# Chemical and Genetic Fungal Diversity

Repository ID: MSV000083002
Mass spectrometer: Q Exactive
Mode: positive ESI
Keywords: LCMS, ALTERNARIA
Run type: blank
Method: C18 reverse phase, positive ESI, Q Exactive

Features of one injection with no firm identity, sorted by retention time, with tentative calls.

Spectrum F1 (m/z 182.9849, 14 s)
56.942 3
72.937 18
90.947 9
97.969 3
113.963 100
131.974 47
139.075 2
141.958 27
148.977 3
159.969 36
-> Likely inorganic or metal-containing ion. Confidence 0.80.

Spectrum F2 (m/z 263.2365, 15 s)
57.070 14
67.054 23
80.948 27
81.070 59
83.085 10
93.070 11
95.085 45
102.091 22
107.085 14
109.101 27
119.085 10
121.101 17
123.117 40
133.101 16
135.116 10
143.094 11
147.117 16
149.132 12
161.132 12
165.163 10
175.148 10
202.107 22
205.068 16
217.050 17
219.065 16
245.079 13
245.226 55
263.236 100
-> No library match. No formula scored well. Mass differences fit H2O to 245.226. Small ions: 165.163 C12H21+, 161.132 C12H17+, 149.132 C11H17+, 147.117 C11H15+, 135.116 C10H15+, 133.101 C10H13+, 123.117 C9H15+, 121.101 C9H13+, 119.085 C9H11+, 109.101 C8H13+, 107.085 C8H11+, 95.085 C7H11+, 93.070 C7H9+, 83.085 C6H11+, 81.070 C6H9+, 67.054 C5H7+, 57.070 C4H9+.

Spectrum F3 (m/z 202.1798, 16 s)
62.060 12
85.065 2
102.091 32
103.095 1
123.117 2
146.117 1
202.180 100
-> [M+H]+ of C11H23NO2, probably 4-Hydroxy-1-(2-hydroxyethyl)-2,2,6,6-tetramethylpiperidine, CC1(C)CC(O)CC(C)(C)N1CCO. Class: Piperidines. Confidence 0.78.
Structure candidates for C11H23NO2 [M+H]+, most likely first: 4-Hydroxy-1-(2-hydroxyethyl)-2,2,6,6-tetramethylpiperidine, CC1(C)CC(O)CC(C)(C)N1CCO 0.78 | 1-(2-hydroxyethyl)-2,2,5,6-tetramethylpiperidin-4-ol, CC1C(O)CC(C)(C)N(CCO)C1C 0.04 | 1-(2-hydroxyethyl)-2,2,5,5-tetramethylpiperidin-4-ol, CC1(C)CN(CCO)C(C)(C)CC1O 0.04 | not listed 0.14
Assigned peaks: 62.060 C2H8NO+ | 85.065 C5H9O+ | 102.091 C5H12NO+ | 123.117 C9H15+ (loss of C2H9NO2) | 146.117 C7H16NO2+ (loss of C4H8) | 202.180 C11H24NO2+ precursor

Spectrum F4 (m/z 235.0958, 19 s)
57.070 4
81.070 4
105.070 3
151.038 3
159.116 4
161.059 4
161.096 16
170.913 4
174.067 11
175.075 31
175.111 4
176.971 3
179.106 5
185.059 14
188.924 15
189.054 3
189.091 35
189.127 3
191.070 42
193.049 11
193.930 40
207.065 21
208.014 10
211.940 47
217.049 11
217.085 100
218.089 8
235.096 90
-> C13H15O4+; most likely C13H14O4 as [M+H]+. No structure assigned. Confidence 0.85.
Assigned peaks: 161.059 C10H9O2+ (loss of C3H6O2) | 161.096 C11H13O+ (loss of C2H2O3) | 174.067 C11H10O2+• | 175.075 C11H11O2+ (loss of C2H4O2) | 179.106 C11H15O2+ (loss of C2O2) | 185.059 C12H9O2+ (loss of CH6O2) | 189.091 C12H13O2+ (loss of CH2O2) | 191.070 C11H11O3+ (loss of C2H4O) | 193.049 C10H9O4+ (loss of C3H6) | 207.065 C11H11O4+ (loss of C2H4) | 217.085 C13H13O3+ (loss of H2O) | 235.096 C13H15O4+ precursor

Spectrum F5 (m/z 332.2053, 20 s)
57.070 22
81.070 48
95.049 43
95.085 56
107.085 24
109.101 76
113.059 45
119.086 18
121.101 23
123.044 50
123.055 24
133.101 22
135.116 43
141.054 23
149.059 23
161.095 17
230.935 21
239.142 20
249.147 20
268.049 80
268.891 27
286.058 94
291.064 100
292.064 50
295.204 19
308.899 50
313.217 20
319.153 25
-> Tentative composition C16H30NO6+. A better scan would help confirm this.

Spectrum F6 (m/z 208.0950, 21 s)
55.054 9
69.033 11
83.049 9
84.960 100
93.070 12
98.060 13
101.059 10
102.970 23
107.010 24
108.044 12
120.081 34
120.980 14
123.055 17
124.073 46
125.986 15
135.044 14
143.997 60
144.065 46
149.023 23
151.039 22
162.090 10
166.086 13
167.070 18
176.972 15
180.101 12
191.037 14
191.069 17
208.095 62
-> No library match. No formula scored well. Mass differences fit NH3 to 191.069, CO to 180.101. Small ions: 144.065 C6H10NO3+, 120.081 C8H10N+, 108.044 C6H6NO+, 101.059 C5H9O2+, 98.060 C5H8NO+, 93.070 C7H9+, 83.049 C5H7O+, 69.033 C4H5O+, 55.054 C4H7+.

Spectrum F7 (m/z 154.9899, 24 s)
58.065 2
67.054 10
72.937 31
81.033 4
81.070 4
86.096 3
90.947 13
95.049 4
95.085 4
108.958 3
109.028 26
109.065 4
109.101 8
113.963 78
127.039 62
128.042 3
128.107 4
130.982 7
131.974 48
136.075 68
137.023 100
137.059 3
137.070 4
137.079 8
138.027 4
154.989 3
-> Likely iron adduct ion: FeC4H7N2O+. Confidence 0.93.

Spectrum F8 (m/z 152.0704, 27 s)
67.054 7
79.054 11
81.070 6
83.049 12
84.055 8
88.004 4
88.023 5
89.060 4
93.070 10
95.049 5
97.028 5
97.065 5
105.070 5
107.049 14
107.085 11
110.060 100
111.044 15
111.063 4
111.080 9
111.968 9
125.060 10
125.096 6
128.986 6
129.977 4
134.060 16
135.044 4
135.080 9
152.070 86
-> C8H10NO2+; most likely C8H9NO2 as [M+H]+. No structure assigned. Confidence 0.83.
Structure candidates for C8H9NO2 [M+H]+, most likely first: Acetaminophen, CC(=O)Nc1ccc(O)cc1 0.27 | 2,5,6,8-tetrahydropyrano[2,3-b]pyridin-7-one, O=C1CCC2=C(N1)OCC=C2 0.03 | not listed 0.70
Assigned peaks: 67.054 C5H7+ (loss of C3H3NO2) | 79.054 C6H7+ (loss of C2H3NO2) | 81.070 C6H9+ (loss of C2HNO2) | 83.049 C5H7O+ (loss of C3H3NO) | 93.070 C7H9+ (loss of CHNO2) | 95.049 C6H7O+ (loss of C2H3NO) | 97.028 C5H5O2+ (loss of C3H5N) | 97.065 C6H9O+ (loss of C2HNO) | 107.049 C7H7O+ (loss of CH3NO) | 110.060 C6H8NO+ (loss of C2H2O) | 111.044 C6H7O2+ (loss of C2H3N) | 125.060 C7H9O2+ (loss of HCN) | 134.060 C8H8NO+ (loss of H2O) | 135.044 C8H7O2+ (loss of NH3) | 152.070 C8H10NO2+ precursor
